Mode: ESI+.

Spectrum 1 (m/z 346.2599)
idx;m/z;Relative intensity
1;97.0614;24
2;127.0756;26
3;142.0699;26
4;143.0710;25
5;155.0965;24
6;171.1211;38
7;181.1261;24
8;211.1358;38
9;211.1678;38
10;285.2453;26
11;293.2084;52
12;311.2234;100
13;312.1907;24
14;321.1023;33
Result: Precursor loses H2O + NH3 to 311.2234. Ion formula probably C18H36NO5+. A better scan would help confirm this. Some main peaks are unassigned, so the spectrum may be mixed. Retention 3.8 min.

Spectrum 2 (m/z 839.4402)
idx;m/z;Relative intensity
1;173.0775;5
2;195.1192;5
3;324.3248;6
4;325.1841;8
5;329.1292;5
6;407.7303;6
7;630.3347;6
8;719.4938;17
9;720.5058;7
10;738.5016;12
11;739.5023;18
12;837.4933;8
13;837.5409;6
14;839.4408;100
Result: No confident formula. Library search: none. Retention 6.4 min.

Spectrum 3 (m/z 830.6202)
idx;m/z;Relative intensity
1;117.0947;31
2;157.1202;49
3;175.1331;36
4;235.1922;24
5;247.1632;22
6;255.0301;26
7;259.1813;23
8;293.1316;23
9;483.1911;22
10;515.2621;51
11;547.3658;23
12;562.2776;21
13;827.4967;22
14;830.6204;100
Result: Ion formula probably C42H88NO14+. This spectrum alone may not be enough to confirm it. Retention 7.1 min.

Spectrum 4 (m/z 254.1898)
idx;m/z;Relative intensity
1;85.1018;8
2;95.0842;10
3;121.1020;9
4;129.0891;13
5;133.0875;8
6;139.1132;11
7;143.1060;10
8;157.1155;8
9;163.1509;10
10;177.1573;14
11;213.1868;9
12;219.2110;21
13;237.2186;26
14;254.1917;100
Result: Small ions: 121.1020 C9H13+, 85.1018 C6H13+. No confident formula. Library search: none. Retention 7.1 min.

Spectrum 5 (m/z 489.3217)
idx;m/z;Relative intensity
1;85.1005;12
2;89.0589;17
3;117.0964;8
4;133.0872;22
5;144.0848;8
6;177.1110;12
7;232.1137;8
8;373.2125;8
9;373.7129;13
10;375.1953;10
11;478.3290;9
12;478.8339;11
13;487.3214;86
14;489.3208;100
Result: Small ions: 89.0589 C4H9O2+, 85.1005 C6H13+. No confident formula. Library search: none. Retention 7.4 min.

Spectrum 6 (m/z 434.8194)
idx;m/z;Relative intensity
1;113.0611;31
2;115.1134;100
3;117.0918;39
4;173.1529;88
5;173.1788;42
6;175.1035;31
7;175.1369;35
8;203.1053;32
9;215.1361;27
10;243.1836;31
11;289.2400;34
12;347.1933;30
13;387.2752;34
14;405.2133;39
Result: Small ions: 115.1134 C7H15O+. No confident formula. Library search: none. Retention 7.6 min.

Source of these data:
Sample origin: Homo sapiens
Instrument: maXis
Preparation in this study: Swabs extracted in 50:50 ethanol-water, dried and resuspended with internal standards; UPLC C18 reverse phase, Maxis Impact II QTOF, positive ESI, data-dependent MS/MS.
Sample: clinical group: healthy; method: reverse phase C18, positive ESI, Maxis Impact II; time: Week 8; material: skin swab, armpit
Dataset: Lululemon clothes study
Keywords: clothes, beauty
MassIVE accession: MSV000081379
